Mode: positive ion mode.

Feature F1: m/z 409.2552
409.257  100 [C21H38NaO6+ (precursor)];
368.021  11;
345.005  10;
363.016  9;
391.261  5;
267.175  3 [C19H23O+];
95.086  3 [C7H11+];
109.101  3 [C8H13+];
313.216  3 [C21H29O2+];
81.070  3 [C6H9+];
107.086  3 [C8H11+];
369.205  3;
121.065  2 [C8H9O+];
119.086  2 [C9H11+];
123.080  2 [C8H11O+];
133.101  2 [C10H13+];
69.070  2 [C5H9+];
121.101  2
Ion formula probably C21H38NaO6+. Another ion of the same compound would help confirm this. RT = 5.4 min

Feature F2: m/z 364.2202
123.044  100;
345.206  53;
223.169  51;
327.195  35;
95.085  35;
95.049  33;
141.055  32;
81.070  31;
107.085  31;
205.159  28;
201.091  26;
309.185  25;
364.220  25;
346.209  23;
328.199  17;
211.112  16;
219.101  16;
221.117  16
Ion C21H31O5+, likely [M+H]+ of C21H30O5; structure open. What was isolated is the M+1 isotope of that ion. RT = 5.4 min

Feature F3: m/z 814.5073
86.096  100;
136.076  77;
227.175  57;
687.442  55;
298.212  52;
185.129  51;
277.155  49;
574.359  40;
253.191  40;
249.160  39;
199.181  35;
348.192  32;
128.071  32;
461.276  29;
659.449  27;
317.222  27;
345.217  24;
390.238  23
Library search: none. Formula: undetermined. Small ions: 136.076 C8H10NO+, 128.071 C6H10NO2+, 86.096 C5H12N+. RT = 5.3 min

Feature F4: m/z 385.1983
385.198  100 [C21H30NaO5+ (precursor)];
245.151  49 [C14H22NaO2+];
163.036  18 [C7H8NaO3+];
246.155  4
Ion C21H30NaO5+, likely [M+Na]+ of C21H30O5; structure open. RT = 5.4 min.
Possible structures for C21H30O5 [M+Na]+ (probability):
- Talarolutin A, CC1CC(=O)C2=C(O1)OC1(C)CCC3C(C)(C)C(O)CC(=O)C3(C)C1C2 6%
- CC1CC(=O)C2=C(O1)OC1(C)CCC3(O)C(C)(C)CCC(=O)C3(C)C1C2 4%
- not listed 90%

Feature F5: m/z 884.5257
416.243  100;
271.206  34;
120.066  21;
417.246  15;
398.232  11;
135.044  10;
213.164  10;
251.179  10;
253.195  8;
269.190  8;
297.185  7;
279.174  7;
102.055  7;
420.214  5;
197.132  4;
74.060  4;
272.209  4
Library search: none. Formula: undetermined. Small ions: 120.066 C4H10NO3+, 102.055 C4H8NO2+. RT = 5.4 min

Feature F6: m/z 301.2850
240.232  100 [C15H30NO+];
301.285  16 [C17H37N2O2+ (precursor)];
241.236  10
Likely lauramidopropyl dimethylamine oxide, CCCCCCCCCCCC(=O)NCCC[N+](C)(C)[O-] or a close isomer (C17H36N2O2, [M+H]+). Likely class: Fatty Acyls. RT = 5.3 min.
Possible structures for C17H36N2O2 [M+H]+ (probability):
- lauramidopropyl dimethylamine oxide, CCCCCCCCCCCC(=O)NCCC[N+](C)(C)[O-] 76%
- not listed 24%

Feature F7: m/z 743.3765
383.183  100 [C21H28NaO5+];
243.136  18 [C14H20NaO2+];
384.186  12;
163.037  8 [C7H8NaO3+]
Ion formula probably C42H56NaO10+. Likely class: Naphthopyrans. RT = 5.3 min

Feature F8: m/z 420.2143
420.215  100 [C24H31NNaO4+ (precursor)];
192.027  24 [C7H7NNaO4+];
363.111  13;
301.180  12 [C19H25O3+];
120.066  12 [C4H10NO3+];
362.105  9;
239.143  8 [C17H19O+];
265.159  7 [C19H21O+];
269.188  7 [C17H26NaO+];
107.086  6 [C8H11+];
364.115  5;
109.101  5 [C8H13+];
81.070  5 [C6H9+];
135.117  4 [C10H15+];
95.086  4 [C7H11+];
74.060  4 [C3H8NO+];
133.101  4 [C10H13+];
121.101  4
Ion C24H31NNaO4+, likely [M+Na]+ of C24H31NO4; structure open. Another ion of the same compound would help confirm this. RT = 5.3 min

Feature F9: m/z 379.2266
263.237  100;
95.086  76 [C7H11+];
81.070  75 [C6H9+];
109.101  50 [C8H13+];
67.054  47 [C5H7+];
361.212  32;
245.226  30;
97.101  26 [C7H13+];
83.086  26 [C6H11+];
123.117  22 [C9H15+];
121.101  21;
69.070  21 [C5H9+];
93.070  20 [C7H9+];
107.086  20 [C8H11+];
161.132  19 [C12H17+];
119.086  19 [C9H11+];
147.117  18 [C11H15+];
133.101  18 [C10H13+]
Ion formula probably C25H31O3+. This scan alone may not settle the call. RT = 5.3 min.
Possible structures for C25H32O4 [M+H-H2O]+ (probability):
- Melengestrol acetate, C=C1CC2C3C=C(C)C4=CC(=O)CCC4(C)C3CCC2(C)C1(OC(C)=O)C(C)=O 19%
- not listed 81%

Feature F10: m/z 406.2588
120.066  100;
265.159  62;
343.189  46 [C21H27O4+];
74.060  41;
388.212  39;
287.164  33 [C18H23O3+];
245.154  30 [C16H21O2+];
361.200  28 [C21H29O5+];
102.055  27;
239.143  23;
123.044  23 [C7H7O2+];
111.081  23 [C7H11O+];
266.163  22;
109.101  20 [C8H13+];
139.112  20 [C9H15O+];
95.086  20 [C7H11+];
342.206  17 [C21H28NO3+];
225.128  17
The ion is C23H36NO5+. This scan alone may not settle the call. RT = 5.3 min

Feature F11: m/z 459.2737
441.262  100;
113.060  94 [C6H9O2+];
85.065  93 [C5H9O+];
281.154  68 [C19H21O2+];
423.252  46 [C27H35O4+];
383.222  45 [C24H31O4+];
311.200  40 [C21H27O2+];
459.275  39 [C27H39O6+ (precursor)];
95.049  29 [C6H7O+];
405.242  27 [C27H33O3+];
67.054  26 [C5H7+];
365.211  19 [C24H29O3+];
442.265  19;
189.091  18 [C12H13O2+];
123.080  12 [C8H11O+];
71.049  11 [C4H7O+];
95.086  11 [C7H11+];
55.018  10 [C3H3O+]
Ion C27H39O6+, likely [M+H]+ of C27H38O6; structure open. RT = 5.3 min

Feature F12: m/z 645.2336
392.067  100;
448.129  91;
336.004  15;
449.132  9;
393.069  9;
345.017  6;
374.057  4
Ion formula probably C33H39O13+. What was isolated is the M+2 isotope of that ion. RT = 5.4 min

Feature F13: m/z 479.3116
416.243  100 [C24H34NO5+];
271.206  65 [C19H27O+];
120.066  45 [C4H10NO3+];
135.044  24 [C8H7O2+];
398.232  20 [C24H32NO4+];
251.179  19 [C19H23+];
213.164  19 [C16H21+];
102.055  18 [C4H8NO2+];
417.246  17;
253.195  17 [C19H25+];
269.190  14 [C19H25O+];
74.060  14 [C3H8NO+];
279.174  12;
297.185  12;
197.133  11 [C15H17+];
316.285  10 [C18H38NO3+];
60.045  9 [C2H6NO+];
272.209  9
Ion formula probably C26H43N2O6+. Another ion of the same compound would help confirm this. RT = 5.4 min

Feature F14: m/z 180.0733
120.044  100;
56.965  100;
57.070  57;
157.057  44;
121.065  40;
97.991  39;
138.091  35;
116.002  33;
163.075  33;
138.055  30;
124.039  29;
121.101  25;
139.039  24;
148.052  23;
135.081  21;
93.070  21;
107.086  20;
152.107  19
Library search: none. Formula: undetermined. Small ions: 107.086 C8H11+, 57.070 C4H9+. RT = 5.3 min

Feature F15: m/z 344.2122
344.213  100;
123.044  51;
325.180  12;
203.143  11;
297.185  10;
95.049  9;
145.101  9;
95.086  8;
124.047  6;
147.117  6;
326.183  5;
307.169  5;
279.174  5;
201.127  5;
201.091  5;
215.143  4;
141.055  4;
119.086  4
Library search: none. Formula: undetermined. Small ions: 147.117 C11H15+, 145.101 C11H13+, 141.055 C7H9O3+, 123.044 C7H7O2+, 119.086 C9H11+, 95.086 C7H11+, 95.049 C6H7O+. RT = 5.3 min

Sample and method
Organism: Alternaria
Mass spectrometer: Q Exactive
Method: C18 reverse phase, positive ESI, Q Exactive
Time: 3 weeks
Material: fungal culture extract
Extract: ethyl acetate
Study: Chemical and Genetic Fungal Diversity
Keywords: LCMS, ALTERNARIA
